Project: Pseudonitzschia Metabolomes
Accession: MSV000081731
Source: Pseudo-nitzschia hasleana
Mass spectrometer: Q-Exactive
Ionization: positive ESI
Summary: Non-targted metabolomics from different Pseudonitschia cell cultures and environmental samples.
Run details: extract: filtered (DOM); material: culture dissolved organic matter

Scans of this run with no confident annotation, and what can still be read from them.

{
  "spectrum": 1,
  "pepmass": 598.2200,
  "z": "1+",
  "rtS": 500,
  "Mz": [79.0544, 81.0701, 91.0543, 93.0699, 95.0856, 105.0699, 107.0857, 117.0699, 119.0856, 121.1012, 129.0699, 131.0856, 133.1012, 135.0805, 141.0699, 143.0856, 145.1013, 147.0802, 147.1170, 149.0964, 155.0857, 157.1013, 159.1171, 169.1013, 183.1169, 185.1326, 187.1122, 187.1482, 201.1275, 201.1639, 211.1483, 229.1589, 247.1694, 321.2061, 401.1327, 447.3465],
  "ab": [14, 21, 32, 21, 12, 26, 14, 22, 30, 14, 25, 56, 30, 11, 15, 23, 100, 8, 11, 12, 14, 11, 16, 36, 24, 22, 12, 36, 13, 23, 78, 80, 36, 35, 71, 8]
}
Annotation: Small ions: 169.1013 C13H13+, 159.1171 C12H15+, 157.1013 C12H13+, 155.0857 C12H11+, 149.0964 C10H13O+, 147.1170 C11H15+, 147.0802 C10H11O+, 145.1013 C11H13+, 143.0856 C11H11+, 141.0699 C11H9+, 135.0805 C9H11O+, 133.1012 C10H13+, 131.0856 C10H11+, 129.0699 C10H9+, 121.1012 C9H13+, 119.0856 C9H11+, 117.0699 C9H9+, 107.0857 C8H11+, 105.0699 C8H9+, 95.0856 C7H11+, 93.0699 C7H9+, 91.0543 C7H7+, 81.0701 C6H9+, 79.0544 C6H7+. Commonly read as 91.0543 (benzyl or tropylium), though other structures fit. Tentative formulas, best first: C20H40NO19+ (100% of fragment height); C31H37NO9P+ (100% of fragment height). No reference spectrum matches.

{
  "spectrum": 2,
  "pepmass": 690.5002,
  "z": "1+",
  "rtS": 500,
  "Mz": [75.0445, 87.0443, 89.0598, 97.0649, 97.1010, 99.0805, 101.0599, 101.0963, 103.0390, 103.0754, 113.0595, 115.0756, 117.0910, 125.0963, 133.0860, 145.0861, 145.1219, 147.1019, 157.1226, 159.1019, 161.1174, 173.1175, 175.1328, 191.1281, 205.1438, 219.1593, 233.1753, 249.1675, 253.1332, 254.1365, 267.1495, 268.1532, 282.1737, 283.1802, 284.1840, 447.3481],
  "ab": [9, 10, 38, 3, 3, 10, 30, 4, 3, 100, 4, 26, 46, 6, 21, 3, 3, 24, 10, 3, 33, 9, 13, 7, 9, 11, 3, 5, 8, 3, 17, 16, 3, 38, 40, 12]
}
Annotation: C33H72NO13+; most likely C33H68O13 as [M+NH4]+. No structure assigned. Confidence 0.74.
Fragment ions: 75.0445: C3H7O2+ | 87.0443: C4H7O2+ | 89.0598: C4H9O2+ | 99.0805: C6H11O+ | 101.0599: C5H9O2+ | 101.0963: C6H13O+ | 103.0754: C5H11O2+ | 115.0756: C6H11O2+ | 117.0910: C6H13O2+ | 125.0963: C8H13O+ | 133.0860: C6H13O3+ | 147.1019: C7H15O3+ | 157.1226: C9H17O2+ | 161.1174: C8H17O3+ | 173.1175: C9H17O3+ | 175.1328: C9H19O3+ | 191.1281: C9H19O4+ | 205.1438: C10H21O4+ | 219.1593: C11H23O4+

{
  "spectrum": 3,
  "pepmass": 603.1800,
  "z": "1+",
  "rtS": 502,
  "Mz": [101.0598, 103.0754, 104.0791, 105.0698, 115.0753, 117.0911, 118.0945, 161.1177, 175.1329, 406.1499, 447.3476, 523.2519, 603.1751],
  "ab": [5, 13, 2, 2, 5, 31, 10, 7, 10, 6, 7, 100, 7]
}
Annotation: Small ions: 161.1177 C8H17O3+, 117.0911 C6H13O2+, 115.0753 C6H11O2+, 103.0754 C5H11O2+. No formula scored well. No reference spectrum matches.
